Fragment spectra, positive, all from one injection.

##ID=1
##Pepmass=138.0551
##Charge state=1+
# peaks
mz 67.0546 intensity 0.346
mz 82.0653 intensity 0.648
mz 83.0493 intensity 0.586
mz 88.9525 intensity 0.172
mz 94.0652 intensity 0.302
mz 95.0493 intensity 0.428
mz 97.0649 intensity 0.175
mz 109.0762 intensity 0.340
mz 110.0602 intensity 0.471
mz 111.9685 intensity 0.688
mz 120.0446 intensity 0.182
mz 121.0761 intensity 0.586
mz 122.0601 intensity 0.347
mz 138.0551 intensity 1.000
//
The ion is C7H8NO2+. tR 1.0 min.
Fragment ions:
- 67.0546 C5H7+ (loss of C2HNO2)
- 82.0653 C5H8N+ (loss of C2O2)
- 83.0493 C5H7O+ (loss of C2HNO)
- 94.0652 C6H8N+ (loss of CO2)
- 95.0493 C6H7O+ (loss of HNCO)
- 110.0602 C6H8NO+ (loss of CO)
- 120.0446 C7H6NO+ (loss of H2O)
- 138.0551 C7H8NO2+ precursor

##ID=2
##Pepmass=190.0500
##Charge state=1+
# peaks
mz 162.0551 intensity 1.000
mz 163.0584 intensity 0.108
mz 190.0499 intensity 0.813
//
Likely formula C10H7NO3 ([M+H]+, ion C10H8NO3+). tR 1.1 min.
Fragment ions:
- 162.0551 C9H8NO2+ (loss of CO)
- 190.0499 C10H8NO3+ precursor
Possible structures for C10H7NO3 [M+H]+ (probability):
- Kynurenic acid, O=C(O)c1cc(=O)c2ccccc2[nH]1: 0.13
- something else: 0.87

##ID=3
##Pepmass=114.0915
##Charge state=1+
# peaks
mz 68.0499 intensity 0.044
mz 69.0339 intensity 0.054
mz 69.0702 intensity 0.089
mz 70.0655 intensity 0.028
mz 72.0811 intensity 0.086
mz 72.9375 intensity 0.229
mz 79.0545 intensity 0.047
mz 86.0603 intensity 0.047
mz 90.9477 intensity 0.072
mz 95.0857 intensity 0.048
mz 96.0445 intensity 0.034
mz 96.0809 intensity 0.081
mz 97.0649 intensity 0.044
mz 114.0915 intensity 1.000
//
Likely formula C6H11NO ([M+H]+, ion C6H12NO+). tR 1.1 min.
Fragment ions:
- 68.0499 C4H6N+ (loss of C2H6O)
- 69.0339 C4H5O+ (loss of C2H7N)
- 69.0702 C5H9+ (loss of CH3NO)
- 70.0655 C4H8N+ (loss of C2H4O)
- 72.0811 C4H10N+ (loss of C2H2O)
- 79.0545 C6H7+ (loss of H2O + NH3)
- 86.0603 C4H8NO+ (loss of C2H4)
- 96.0809 C6H10N+ (loss of H2O)
- 97.0649 C6H9O+ (loss of NH3)
- 114.0915 C6H12NO+ precursor
Possible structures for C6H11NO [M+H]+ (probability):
- Caprolactam, OC1=NCCCCC1: 0.13
- 3-iminohexan-2-one, CCCC(=N)C(C)=O: 0.05
- something else: 0.82

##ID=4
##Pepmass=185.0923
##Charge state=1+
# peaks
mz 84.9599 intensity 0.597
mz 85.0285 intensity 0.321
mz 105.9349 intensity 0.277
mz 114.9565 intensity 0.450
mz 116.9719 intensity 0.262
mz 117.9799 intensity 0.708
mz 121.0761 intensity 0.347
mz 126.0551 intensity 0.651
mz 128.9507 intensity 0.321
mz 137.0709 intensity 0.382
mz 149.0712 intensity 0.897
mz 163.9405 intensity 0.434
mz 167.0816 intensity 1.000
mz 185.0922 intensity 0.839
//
The ion is C8H13N2O3+. tR 1.1 min.

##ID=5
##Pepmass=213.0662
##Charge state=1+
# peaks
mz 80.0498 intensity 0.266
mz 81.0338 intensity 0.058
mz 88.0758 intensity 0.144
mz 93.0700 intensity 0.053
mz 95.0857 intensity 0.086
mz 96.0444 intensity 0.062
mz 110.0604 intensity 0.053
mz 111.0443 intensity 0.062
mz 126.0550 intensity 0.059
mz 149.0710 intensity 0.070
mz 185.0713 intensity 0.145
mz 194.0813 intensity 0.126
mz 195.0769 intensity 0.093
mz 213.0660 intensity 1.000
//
Ion formula probably C12H9N2O2+. tR 1.1 min.

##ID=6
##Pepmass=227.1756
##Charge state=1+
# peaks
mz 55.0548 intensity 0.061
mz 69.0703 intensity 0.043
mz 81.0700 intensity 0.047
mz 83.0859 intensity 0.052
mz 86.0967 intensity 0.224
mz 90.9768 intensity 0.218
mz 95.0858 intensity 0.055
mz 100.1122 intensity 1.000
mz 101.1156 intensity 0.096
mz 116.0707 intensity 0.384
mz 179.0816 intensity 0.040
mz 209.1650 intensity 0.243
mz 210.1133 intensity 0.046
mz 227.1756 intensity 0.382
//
The ion is C12H23N2O2+. This scan alone may not settle the call. tR 1.1 min.
Fragment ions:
- 55.0548 C4H7+ (loss of C8H16N2O2)
- 69.0703 C5H9+ (loss of C7H14N2O2)
- 81.0700 C6H9+ (loss of C6H14N2O2)
- 83.0859 C6H11+ (loss of C6H12N2O2)
- 86.0967 C5H12N+ (loss of C7H11NO2)
- 95.0858 C7H11+ (loss of C5H12N2O2)
- 100.1122 C6H14N+ (loss of C6H9NO2)
- 116.0707 C5H10NO2+ (loss of C7H13N)
- 209.1650 C12H21N2O+ (loss of H2O)
- 227.1756 C12H23N2O2+ precursor

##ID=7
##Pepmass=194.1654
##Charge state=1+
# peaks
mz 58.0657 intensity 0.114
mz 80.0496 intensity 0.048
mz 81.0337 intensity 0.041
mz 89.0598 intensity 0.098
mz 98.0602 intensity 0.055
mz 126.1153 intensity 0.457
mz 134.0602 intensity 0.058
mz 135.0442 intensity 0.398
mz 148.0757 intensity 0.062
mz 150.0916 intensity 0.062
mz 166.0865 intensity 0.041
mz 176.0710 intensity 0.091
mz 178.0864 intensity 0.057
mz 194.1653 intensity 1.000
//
Ion formula probably C11H20N3+. This spectrum alone may not be enough to confirm it. tR 1.1 min.

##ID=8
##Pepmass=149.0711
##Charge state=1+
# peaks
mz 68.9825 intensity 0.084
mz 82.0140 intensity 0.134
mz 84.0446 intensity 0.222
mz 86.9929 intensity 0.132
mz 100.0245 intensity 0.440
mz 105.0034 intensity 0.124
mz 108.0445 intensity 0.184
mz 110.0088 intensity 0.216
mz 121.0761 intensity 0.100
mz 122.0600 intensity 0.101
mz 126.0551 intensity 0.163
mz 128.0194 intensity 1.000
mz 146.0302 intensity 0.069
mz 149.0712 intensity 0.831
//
The ion is C8H9N2O+. This scan alone may not settle the call. Some main peaks are unassigned, so the spectrum may be mixed. tR 1.1 min.

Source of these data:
Species: Homo sapiens
Acquired on: Q Exactive
Run details: material: human milk
Accession: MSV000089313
